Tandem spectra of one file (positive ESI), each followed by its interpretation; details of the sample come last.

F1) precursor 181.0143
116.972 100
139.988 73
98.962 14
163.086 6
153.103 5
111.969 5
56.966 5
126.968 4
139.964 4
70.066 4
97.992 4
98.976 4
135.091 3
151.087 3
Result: Reads as inorganic or metal-containing ion. Estimated probability 0.80. Eluted at 726 s.

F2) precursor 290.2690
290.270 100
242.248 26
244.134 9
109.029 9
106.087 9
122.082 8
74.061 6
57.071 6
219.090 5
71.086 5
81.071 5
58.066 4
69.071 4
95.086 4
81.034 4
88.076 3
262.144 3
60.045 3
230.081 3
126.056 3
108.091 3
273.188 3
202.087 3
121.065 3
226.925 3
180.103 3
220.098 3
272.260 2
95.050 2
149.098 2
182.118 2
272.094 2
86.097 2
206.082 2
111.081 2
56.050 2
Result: Tentative composition C16H36NO3+. Estimated probability 0.85. Eluted at 726 s.
Fragment ions: 56.050 = C3H6N+; 57.071 = C4H9+; 58.066 = C3H8N+; 60.045 = C2H6NO+; 69.071 = C5H9+; 71.086 = C5H11+; 74.061 = C3H8NO+; 81.034 = C5H5O+; 81.071 = C6H9+; 86.097 = C5H12N+; 88.076 = C4H10NO+; 95.050 = C6H7O+; 95.086 = C7H11+; 106.087 = C4H12NO2+; 111.081 = C7H11O+; 122.082 = C4H12NO3+; 242.248 = C15H32NO+ (CH4O2 lost); 272.260 = C16H34NO2+ (H2O lost); 290.270 = C16H36NO3+ precursor
Possible structures for C16H32O3 [M+NH4]+ (probability): 16-hydroxypalmitic acid, O=C(O)CCCCCCCCCCCCCCCO 0.11; hydroxyhexadecanoate, CCCCCCCCCCCCCCC(O)C(=O)O 0.06; something else 0.83

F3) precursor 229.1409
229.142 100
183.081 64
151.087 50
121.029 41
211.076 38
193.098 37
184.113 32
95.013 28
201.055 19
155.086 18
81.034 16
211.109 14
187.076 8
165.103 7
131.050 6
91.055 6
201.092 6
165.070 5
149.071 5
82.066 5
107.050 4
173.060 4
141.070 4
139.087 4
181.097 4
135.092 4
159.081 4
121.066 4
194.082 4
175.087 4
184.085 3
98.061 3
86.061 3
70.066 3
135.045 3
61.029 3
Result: By mass alone: 135.092 C8H11N2+. Formula: undetermined. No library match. Eluted at 726 s.

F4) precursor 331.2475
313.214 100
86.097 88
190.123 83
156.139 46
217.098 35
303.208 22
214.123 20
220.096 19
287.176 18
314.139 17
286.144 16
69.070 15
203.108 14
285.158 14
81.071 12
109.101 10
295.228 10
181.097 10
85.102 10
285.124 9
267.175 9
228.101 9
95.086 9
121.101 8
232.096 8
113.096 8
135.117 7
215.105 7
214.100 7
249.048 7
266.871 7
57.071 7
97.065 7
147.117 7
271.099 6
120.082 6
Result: Neutral losses: 2 H2O to 295.228. By mass alone: 156.139 C9H18NO+, 147.117 C11H15+, 135.117 C10H15+, 121.101 C9H13+, 120.082 C8H10N+, 113.096 C7H13O+, 109.101 C8H13+, 97.065 C6H9O+, 95.086 C7H11+, 86.097 C5H12N+, 85.102 C6H13+, 81.071 C6H9+, 69.070 C5H9+, 57.071 C4H9+. Often a marker: 86.097 (leucine or isoleucine immonium); isomers are possible. Formula: undetermined. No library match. Eluted at 726 s.

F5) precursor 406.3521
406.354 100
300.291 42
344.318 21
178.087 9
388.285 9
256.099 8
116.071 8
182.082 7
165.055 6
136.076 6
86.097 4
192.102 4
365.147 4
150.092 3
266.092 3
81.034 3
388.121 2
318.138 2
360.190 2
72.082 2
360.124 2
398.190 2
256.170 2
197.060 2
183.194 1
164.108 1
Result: By mass alone: 150.092 C9H12NO+, 136.076 C8H10NO+, 116.071 C5H10NO2+, 86.097 C5H12N+, 81.034 C5H5O+. Formula candidates: C22H48NO5+ 0.48. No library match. Eluted at 726 s.

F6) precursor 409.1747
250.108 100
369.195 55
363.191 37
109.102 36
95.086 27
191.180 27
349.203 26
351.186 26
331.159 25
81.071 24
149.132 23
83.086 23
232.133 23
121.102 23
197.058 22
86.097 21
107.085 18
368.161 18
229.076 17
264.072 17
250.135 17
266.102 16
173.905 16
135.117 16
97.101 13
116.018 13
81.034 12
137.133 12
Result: By mass alone: 137.133 C10H17+, 135.117 C10H15+, 121.102 C9H13+, 109.102 C8H13+, 107.085 C8H11+, 97.101 C7H13+, 95.086 C7H11+, 86.097 C5H12N+, 83.086 C6H11+, 81.071 C6H9+, 81.034 C5H5O+. Often a marker: 86.097 (leucine or isoleucine immonium); isomers are possible. Formula: undetermined. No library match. Eluted at 726 s.

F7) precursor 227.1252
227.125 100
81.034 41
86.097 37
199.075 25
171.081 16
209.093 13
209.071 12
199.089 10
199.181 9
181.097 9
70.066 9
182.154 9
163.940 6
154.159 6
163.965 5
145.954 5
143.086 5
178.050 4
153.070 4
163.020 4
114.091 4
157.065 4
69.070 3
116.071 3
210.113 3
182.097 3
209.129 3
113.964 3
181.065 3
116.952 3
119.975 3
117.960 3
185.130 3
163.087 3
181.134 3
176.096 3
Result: By mass alone: 69.070 C5H9+. Formula: undetermined. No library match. Eluted at 727 s.

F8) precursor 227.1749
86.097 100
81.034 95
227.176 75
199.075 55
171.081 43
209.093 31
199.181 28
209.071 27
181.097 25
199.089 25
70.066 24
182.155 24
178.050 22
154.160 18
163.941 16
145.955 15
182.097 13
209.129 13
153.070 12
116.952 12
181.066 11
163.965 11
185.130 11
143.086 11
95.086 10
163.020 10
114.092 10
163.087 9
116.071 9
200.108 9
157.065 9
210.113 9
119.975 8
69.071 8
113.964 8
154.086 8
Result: Tentative composition C12H23N2O2+. Eluted at 727 s.

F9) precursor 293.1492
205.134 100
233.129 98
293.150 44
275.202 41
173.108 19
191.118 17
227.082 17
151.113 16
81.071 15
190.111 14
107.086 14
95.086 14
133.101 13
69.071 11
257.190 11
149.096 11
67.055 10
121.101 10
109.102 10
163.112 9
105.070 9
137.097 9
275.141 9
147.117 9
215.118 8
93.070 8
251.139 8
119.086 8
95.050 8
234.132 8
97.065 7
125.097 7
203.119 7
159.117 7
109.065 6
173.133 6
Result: Ion C15H21N2O4+, likely [M+H]+ of C15H20N2O4; structure open. Estimated probability 0.74. Eluted at 727 s.
Fragment ions: 67.055 = C5H7+; 69.071 = C5H9+; 81.071 = C6H9+; 93.070 = C7H9+; 95.050 = C6H7O+; 95.086 = C7H11+; 97.065 = C6H9O+; 105.070 = C8H9+; 107.086 = C8H11+; 109.065 = C7H9O+; 109.102 = C8H13+; 119.086 = C9H11+; 121.101 = C9H13+; 125.097 = C8H13O+; 133.101 = C10H13+; 137.097 = C9H13O+; 147.117 = C11H15+; 149.096 = C10H13O+; 151.113 = C10H15O+; 159.117 = C12H15+; 163.112 = C11H15O+; 173.108 = C11H13N2+; 173.133 = C13H17+; 190.111 = C11H14N2O+•; 191.118 = C11H15N2O+; 203.119 = C12H15N2O+ (C3H6O3 lost); 205.134 = C12H17N2O+ (C3H4O3 lost); 227.082 = C13H11N2O2+ (C2H10O2 lost); 233.129 = C13H17N2O2+ (C2H4O2 lost); 275.141 = C15H19N2O3+ (H2O lost); 293.150 = C15H21N2O4+ precursor

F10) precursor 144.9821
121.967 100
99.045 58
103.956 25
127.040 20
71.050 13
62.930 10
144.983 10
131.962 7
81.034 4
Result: Reads as inorganic or metal-containing ion. A better scan would help confirm this. Estimated probability 0.78. Eluted at 727 s.

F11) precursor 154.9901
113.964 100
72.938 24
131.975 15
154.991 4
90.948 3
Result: Reads as inorganic or metal-containing ion. Estimated probability 0.80. Eluted at 727 s.

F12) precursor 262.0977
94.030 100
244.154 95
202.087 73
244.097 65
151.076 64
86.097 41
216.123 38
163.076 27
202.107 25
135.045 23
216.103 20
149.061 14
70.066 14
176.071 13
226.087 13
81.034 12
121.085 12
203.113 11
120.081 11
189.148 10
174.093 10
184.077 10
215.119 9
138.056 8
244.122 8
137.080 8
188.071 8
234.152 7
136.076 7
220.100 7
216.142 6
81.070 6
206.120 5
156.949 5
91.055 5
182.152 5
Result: By mass alone: 138.056 C7H8NO2+, 120.081 C8H10N+, 94.030 C5H4NO+, 91.055 C7H7+, 86.097 C5H12N+, 81.070 C6H9+, 81.034 C5H5O+, 70.066 C4H8N+. Often a marker: 86.097 (leucine or isoleucine immonium); isomers are possible. Formula: undetermined. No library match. Eluted at 727 s.

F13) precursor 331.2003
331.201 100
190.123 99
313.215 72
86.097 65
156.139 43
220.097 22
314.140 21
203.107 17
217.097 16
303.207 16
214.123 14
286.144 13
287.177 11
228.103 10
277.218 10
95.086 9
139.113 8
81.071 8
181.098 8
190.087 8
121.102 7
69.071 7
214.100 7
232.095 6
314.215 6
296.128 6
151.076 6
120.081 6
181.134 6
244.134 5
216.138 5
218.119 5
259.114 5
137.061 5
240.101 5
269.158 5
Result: Neutral losses: CO to 303.207, C2H7N to 286.144. By mass alone: 156.139 C9H18NO+, 139.113 C9H15O+, 121.102 C9H13+, 120.081 C8H10N+, 95.086 C7H11+, 86.097 C5H12N+, 81.071 C6H9+, 69.071 C5H9+. Often a marker: 86.097 (leucine or isoleucine immonium); isomers are possible. Formula: undetermined. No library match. Eluted at 728 s.

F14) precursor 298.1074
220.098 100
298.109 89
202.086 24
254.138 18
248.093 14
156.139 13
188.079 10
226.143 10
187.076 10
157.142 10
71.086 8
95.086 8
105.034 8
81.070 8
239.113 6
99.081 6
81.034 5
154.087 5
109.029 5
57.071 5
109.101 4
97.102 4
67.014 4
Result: Tentative composition C17H16NO4+. This ion alone may not settle the call. Eluted at 728 s.

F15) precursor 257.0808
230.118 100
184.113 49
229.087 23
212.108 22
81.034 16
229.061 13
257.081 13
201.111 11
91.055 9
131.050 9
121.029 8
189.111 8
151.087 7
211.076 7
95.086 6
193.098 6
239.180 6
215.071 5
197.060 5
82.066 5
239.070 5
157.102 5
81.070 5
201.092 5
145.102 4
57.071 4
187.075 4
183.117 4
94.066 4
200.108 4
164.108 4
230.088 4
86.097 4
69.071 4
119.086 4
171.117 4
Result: Tentative composition C15H13O4+. Eluted at 728 s.

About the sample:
Source given for the study: cereal vinegar sediment (food)
Instrument: Q Exactive HF-X
Material: cereal vinegar sediment
Method: positive mode, HSS T3, Q Exactive HF-X
Extract: 80% methanol
Dataset: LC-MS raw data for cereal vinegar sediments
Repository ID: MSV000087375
